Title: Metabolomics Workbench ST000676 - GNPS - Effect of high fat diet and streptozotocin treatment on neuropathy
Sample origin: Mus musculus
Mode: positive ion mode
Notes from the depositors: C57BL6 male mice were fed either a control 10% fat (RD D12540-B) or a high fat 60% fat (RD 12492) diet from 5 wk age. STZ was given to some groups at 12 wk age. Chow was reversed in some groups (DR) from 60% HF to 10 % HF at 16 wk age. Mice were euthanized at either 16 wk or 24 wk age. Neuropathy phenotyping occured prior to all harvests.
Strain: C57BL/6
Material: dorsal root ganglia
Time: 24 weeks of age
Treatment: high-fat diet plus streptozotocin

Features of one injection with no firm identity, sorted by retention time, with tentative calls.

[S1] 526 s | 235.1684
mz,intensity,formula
235.1698,999,C15H23O2+ precursor
179.1067,181,C11H15O2+
57.0731,52,
218.1102,20,
200.1019,19,
132.9716,16,
174.0836,6,
Tentatively 3,5-Ditert-butyl-4-hydroxybenzaldehyde, CC(C)(C)c1cc(C=O)cc(C(C)(C)C)c1O or a related isomer (C15H22O2, [M+H]+). (p = 0.61).
Structure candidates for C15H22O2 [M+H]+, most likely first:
  3,5-Ditert-butyl-4-hydroxybenzaldehyde, CC(C)(C)c1cc(C=O)cc(C(C)(C)C)c1O, p=0.39
  3,5-Di-tert-butylsalicylaldehyde, CC(C)(C)c1cc(C=O)c(O)c(C(C)(C)C)c1, p=0.15
  not listed, p=0.46

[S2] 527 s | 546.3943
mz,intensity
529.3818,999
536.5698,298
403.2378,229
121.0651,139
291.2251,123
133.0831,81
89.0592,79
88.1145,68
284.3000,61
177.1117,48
Fragments with one fitting formula: 121.0651 C8H9O+, 89.0592 C4H9O2+.

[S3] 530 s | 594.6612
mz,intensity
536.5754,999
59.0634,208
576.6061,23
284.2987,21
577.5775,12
Reads as inorganic or metal-containing ion. (p = 0.65)

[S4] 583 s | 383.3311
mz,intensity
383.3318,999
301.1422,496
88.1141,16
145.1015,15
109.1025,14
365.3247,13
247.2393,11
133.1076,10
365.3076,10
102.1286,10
Ion formula probably C27H43O+. The call may need more than this one scan.

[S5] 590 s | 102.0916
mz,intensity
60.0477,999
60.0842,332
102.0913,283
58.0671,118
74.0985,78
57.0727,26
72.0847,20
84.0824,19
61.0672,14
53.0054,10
Ion formula probably C5H12NO+.

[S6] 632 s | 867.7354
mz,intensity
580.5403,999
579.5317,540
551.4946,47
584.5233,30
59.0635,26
Ion formula probably C54H100NaO6+.

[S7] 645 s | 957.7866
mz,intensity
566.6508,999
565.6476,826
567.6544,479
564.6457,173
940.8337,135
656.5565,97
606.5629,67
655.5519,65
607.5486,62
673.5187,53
The ion is C61H106NaO6+. Another ion of the same compound would help confirm this.

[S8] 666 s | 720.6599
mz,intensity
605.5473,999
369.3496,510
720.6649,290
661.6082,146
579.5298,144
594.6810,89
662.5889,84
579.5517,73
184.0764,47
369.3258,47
Ion formula probably C49H86NO2+. This scan alone may not settle the call.
